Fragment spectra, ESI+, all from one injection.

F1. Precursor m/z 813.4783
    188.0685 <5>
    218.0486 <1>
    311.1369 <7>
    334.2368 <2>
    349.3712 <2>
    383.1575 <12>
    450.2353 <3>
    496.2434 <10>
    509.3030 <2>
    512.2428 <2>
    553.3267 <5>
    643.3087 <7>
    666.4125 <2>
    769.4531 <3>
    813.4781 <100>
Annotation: Best ion formula, uncertain: C45H66N4NaO8+. Another ion of the same compound would help confirm this. (p = 0.66). Retention time: 503 s.
Peak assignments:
188.0685 C9H11NNaO2+
311.1369 C16H20N2NaO3+
450.2353 C24H33N3NaO4+
643.3087 C34H44N4NaO7+
813.4781 C45H66N4NaO8+ precursor

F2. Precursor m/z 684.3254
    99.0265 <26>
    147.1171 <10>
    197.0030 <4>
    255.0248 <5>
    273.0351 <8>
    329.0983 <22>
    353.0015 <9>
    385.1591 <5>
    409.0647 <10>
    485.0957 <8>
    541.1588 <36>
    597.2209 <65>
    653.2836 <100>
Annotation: Losses from the precursor: CH5N to 653.2836. Small ions: 147.1171 C11H15+. Formula: undetermined. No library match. Retention time: 504 s.

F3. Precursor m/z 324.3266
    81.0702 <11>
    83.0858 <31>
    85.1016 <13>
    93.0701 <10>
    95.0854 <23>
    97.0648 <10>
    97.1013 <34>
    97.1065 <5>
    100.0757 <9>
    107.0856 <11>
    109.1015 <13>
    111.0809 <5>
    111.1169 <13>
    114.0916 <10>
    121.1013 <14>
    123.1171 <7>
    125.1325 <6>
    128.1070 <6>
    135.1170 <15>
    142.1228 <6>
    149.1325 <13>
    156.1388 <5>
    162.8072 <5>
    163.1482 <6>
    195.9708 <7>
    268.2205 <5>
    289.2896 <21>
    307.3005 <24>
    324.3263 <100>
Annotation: Likely the lipid FA 21:1 amide (C21H41NO, [M+H]+). (p = 0.72). Retention time: 513 s.
Peak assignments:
81.0702 C6H9+
83.0858 C6H11+
85.1016 C6H13+
93.0701 C7H9+
95.0854 C7H11+
97.0648 C6H9O+
97.1013 C7H13+
100.0757 C5H10NO+
107.0856 C8H11+
109.1015 C8H13+
111.0809 C7H11O+
111.1169 C8H15+
114.0916 C6H12NO+
121.1013 C9H13+
123.1171 C9H15+
125.1325 C9H17+
128.1070 C7H14NO+
135.1170 C10H15+
142.1228 C8H16NO+
149.1325 C11H17+
156.1388 C9H18NO+
163.1482 C12H19+
289.2896 C21H37+ (loss of H2O + NH3)
307.3005 C21H39O+ (loss of NH3)
324.3263 C21H42NO+ precursor

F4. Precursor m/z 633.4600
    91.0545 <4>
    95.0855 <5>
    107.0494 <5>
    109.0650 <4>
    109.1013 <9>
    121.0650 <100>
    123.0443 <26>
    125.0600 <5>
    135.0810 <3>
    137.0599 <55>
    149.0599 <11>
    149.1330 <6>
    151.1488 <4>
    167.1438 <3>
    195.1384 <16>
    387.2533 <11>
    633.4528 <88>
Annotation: Small ions: 149.1330 C11H17+, 125.0600 C7H9O2+, 123.0443 C7H7O2+, 121.0650 C8H9O+, 109.1013 C8H13+. Ranked ion formulas (unconfirmed): C34H65O10+ (score 0.17, explains 92%). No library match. Retention time: 507 s.

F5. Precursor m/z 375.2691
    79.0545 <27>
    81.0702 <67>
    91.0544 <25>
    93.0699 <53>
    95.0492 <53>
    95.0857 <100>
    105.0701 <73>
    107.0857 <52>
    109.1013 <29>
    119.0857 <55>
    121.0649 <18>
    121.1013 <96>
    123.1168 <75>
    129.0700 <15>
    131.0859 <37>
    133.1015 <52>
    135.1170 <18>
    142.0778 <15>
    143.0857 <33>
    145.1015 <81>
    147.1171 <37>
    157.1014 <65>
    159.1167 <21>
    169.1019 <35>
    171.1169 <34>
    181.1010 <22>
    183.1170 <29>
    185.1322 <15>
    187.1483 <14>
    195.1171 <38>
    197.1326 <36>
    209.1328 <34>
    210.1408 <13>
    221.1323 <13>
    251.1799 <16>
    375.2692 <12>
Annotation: Best ion formula, uncertain: C27H35O+. (p = 0.74). Retention time: 495 s.
Chance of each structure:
3-hydroxy-10'-apo-alpha-carotenal, CC(C=CC=O)=CC=CC=C(C)C=CC=C(C)C=CC1C(C)=CC(O)CC1(C)C as [M+H-H2O]+: 0.13
CC(C=CC=O)=CC=CC=C(C)C=CC=C(C)C=CC1C(C)=CC=CC1(C)C as [M+H]+ (in silico): 0.09
something else: 0.78
Peak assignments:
79.0545 C6H7+
81.0702 C6H9+
91.0544 C7H7+
93.0699 C7H9+
95.0492 C6H7O+
95.0857 C7H11+
105.0701 C8H9+
107.0857 C8H11+
109.1013 C8H13+
119.0857 C9H11+
121.0649 C8H9O+
121.1013 C9H13+
123.1168 C9H15+
129.0700 C10H9+
131.0859 C10H11+
133.1015 C10H13+
135.1170 C10H15+
142.0778 C11H10+•
143.0857 C11H11+
145.1015 C11H13+
147.1171 C11H15+
157.1014 C12H13+
159.1167 C12H15+
169.1019 C13H13+
171.1169 C13H15+
181.1010 C14H13+
183.1170 C14H15+
185.1322 C14H17+
187.1483 C14H19+
195.1171 C15H15+
197.1326 C15H17+
209.1328 C16H17+
210.1408 C16H18+•
221.1323 C17H17+
251.1799 C19H23+
375.2692 C27H35O+ precursor

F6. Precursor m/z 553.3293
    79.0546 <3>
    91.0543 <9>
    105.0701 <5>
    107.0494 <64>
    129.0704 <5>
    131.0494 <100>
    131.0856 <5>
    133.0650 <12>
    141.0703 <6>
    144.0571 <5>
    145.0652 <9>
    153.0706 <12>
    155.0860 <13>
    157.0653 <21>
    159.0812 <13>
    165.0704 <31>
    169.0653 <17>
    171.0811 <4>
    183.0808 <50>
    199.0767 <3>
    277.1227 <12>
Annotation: Ranked ion formulas (unconfirmed): C30H50O7P+ (score 0.57, explains 100%). Top candidate: [M+H]+ of C30H49O7P. Assuming C30H50O7P+: fragments: 277.1227 C19H17O2+, 183.0808 C13H11O+, 169.0653 C12H9O+, 165.0704 C13H9+, 159.0812 C11H11O+, 157.0653 C11H9O+, 155.0860 C12H11+, 153.0706 C12H9+, 145.0652 C10H9O+, 141.0703 C11H9+, 133.0650 C9H9O+, 131.0856 C10H11+, 131.0494 C9H7O+, 129.0704 C10H9+, 107.0494 C7H7O+, 105.0701 C8H9+, 91.0543 C7H7+. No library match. Retention time: 505 s.

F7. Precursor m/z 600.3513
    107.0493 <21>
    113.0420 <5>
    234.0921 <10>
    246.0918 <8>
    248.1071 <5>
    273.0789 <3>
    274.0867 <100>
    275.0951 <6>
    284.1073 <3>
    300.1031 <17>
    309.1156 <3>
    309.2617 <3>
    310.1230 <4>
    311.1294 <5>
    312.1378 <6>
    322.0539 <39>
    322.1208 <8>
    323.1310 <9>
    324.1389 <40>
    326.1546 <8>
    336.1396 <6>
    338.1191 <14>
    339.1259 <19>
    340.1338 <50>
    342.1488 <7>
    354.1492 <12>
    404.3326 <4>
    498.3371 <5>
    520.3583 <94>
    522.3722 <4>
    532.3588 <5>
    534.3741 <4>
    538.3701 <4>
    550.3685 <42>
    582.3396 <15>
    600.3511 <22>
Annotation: Losses from the precursor: H2O to 582.3396. Small ions: 107.0493 C7H7O+. Ranked ion formulas (unconfirmed): C38H50NO3S+ (score 0.10, explains 97%). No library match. Retention time: 508 s.

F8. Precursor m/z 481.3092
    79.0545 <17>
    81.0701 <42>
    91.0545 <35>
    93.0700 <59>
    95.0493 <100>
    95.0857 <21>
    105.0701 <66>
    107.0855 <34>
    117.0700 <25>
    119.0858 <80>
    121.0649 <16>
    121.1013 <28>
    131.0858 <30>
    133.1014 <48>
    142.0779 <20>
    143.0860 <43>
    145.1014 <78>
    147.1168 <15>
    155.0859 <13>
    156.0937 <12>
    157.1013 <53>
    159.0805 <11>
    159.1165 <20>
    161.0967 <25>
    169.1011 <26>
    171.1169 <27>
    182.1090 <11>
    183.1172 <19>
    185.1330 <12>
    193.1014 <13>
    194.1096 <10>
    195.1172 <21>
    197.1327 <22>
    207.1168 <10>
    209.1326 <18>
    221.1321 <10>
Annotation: Small ions: 171.1169 C13H15+, 169.1011 C13H13+, 159.1165 C12H15+, 157.1013 C12H13+, 155.0859 C12H11+, 147.1168 C11H15+, 145.1014 C11H13+, 143.0860 C11H11+, 133.1014 C10H13+, 131.0858 C10H11+, 121.1013 C9H13+, 121.0649 C8H9O+, 119.0858 C9H11+, 117.0700 C9H9+, 107.0855 C8H11+, 105.0701 C8H9+, 95.0857 C7H11+, 95.0493 C6H7O+, 93.0700 C7H9+, 91.0545 C7H7+, 81.0701 C6H9+, 79.0545 C6H7+. Ranked ion formulas (unconfirmed): C26H45N2O4S+ (score 0.37, explains 100%); C34H41O2+ (score 0.11, explains 100%). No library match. Retention time: 516 s.

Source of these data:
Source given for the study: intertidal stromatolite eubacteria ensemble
Acquired on: Q Exactive
Preparation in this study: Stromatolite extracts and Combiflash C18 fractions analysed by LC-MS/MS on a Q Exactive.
Setting: intertidal pool
Title: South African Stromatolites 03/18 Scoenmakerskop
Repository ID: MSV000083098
